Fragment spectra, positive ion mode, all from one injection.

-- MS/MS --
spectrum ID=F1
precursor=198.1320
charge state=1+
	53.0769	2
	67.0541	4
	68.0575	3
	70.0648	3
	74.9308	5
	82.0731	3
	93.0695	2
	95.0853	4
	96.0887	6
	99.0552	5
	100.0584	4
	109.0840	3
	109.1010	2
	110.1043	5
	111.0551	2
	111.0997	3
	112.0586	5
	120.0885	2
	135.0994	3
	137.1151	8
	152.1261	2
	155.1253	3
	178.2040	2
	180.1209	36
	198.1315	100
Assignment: Ion formula C10H17N2O2+; adduct and structure open. The selected precursor is its M+1 isotope peak. Retention time: 1.0 min.

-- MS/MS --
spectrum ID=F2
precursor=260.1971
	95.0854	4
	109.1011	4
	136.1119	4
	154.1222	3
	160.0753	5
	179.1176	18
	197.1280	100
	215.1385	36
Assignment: Mass differences fit C2H7N to 215.1385. Ranked ion formulas (unconfirmed): C12H26N3O3+ 0.85. If right, neutral C12H25N3O3, [M+H]+. If C12H26N3O3+: main product ions: 215.1385 C10H19N2O3+, 197.1280 C10H17N2O2+, 179.1176 C10H15N2O+, 136.1119 C9H14N+, 109.1011 C8H13+. Retention time: 1.0 min.

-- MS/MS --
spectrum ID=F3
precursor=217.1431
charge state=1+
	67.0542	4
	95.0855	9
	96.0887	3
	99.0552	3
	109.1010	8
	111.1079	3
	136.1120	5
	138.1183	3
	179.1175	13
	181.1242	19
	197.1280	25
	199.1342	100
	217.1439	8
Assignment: Tentative composition C11H21O4+. Retention time: 1.0 min.

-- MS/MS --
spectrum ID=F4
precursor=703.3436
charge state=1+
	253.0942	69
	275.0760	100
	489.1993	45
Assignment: Ranked ion formulas (unconfirmed): C36H51N2O12+ 0.11. Retention time: 1.0 min.

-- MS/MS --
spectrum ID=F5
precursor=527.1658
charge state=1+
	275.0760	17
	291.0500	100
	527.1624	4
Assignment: Ranked ion formulas (unconfirmed): C26H27N2O10+ 0.29. Retention time: 1.0 min.

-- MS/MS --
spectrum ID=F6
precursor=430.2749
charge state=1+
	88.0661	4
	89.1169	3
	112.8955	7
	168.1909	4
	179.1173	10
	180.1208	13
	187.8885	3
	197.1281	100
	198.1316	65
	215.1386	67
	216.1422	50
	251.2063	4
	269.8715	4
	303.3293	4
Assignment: Tentative composition C20H37N4O6+. The selected precursor is its M+1 isotope peak. Estimated probability 0.83. Retention time: 1.1 min.

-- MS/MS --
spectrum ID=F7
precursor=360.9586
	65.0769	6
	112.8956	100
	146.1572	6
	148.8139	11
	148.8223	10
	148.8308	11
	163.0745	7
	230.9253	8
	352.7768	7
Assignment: Reads as inorganic or metal-containing ion. Estimated probability 0.65. Retention time: 1.4 min.

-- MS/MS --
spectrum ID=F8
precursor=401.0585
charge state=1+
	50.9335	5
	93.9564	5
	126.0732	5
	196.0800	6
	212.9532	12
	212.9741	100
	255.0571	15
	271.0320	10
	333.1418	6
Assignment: Ranked ion formulas (unconfirmed): C14H17N4O6S2+ 0.56. If right, neutral C14H16N4O6S2, [M+H]+. Retention time: 1.5 min.

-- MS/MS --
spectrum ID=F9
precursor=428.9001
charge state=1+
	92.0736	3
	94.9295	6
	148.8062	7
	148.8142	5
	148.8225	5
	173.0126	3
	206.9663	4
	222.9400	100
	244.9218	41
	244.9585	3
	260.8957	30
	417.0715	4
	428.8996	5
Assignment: Reads as inorganic or metal-containing ion. Estimated probability 0.80. Retention time: 1.5 min.

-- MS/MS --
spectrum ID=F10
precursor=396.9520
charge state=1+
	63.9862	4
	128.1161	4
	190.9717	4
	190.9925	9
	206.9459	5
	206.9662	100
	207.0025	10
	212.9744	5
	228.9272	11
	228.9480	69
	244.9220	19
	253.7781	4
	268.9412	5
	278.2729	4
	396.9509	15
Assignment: Reads as inorganic or metal-containing ion. Estimated probability 0.65. Retention time: 1.5 min.

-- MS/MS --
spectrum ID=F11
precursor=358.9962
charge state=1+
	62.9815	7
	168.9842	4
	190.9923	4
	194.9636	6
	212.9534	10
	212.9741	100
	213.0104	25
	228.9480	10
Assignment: Reads as inorganic or metal-containing ion. Estimated probability 0.80. Retention time: 1.5 min.

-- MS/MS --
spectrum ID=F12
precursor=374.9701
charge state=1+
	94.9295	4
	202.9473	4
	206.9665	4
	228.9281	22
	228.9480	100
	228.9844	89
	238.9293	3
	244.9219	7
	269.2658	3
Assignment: Reads as inorganic or metal-containing ion. Estimated probability 0.65. Retention time: 1.6 min.

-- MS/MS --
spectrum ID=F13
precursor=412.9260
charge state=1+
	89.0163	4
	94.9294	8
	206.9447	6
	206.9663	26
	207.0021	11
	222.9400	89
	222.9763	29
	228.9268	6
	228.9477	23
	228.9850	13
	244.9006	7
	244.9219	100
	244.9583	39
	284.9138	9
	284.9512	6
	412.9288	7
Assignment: Reads as inorganic or metal-containing ion. Estimated probability 0.80. Retention time: 1.6 min.

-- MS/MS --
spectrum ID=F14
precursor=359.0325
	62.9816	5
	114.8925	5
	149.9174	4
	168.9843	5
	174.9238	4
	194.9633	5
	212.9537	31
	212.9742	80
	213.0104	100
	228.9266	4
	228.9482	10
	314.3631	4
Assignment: Reads as inorganic or metal-containing ion. Estimated probability 0.65. Retention time: 1.6 min.

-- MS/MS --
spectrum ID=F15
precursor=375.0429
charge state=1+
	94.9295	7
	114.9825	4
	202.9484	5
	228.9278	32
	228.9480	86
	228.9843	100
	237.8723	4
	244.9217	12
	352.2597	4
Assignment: Reads as inorganic or metal-containing ion. Estimated probability 0.65. Retention time: 1.6 min.

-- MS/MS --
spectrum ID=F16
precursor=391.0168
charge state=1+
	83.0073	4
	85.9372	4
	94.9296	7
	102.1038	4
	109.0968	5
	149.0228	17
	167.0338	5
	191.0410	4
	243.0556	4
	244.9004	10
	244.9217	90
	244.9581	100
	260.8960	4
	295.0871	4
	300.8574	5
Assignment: Reads as inorganic or metal-containing ion. Estimated probability 0.65. Retention time: 1.6 min.

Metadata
Mass spectrometer: Thermo Fusion
Sample metadata: material: metabolite standards; method: positive ion mode; run type: standard
Data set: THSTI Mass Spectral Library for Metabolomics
Keywords: metabolomics, standards
MassIVE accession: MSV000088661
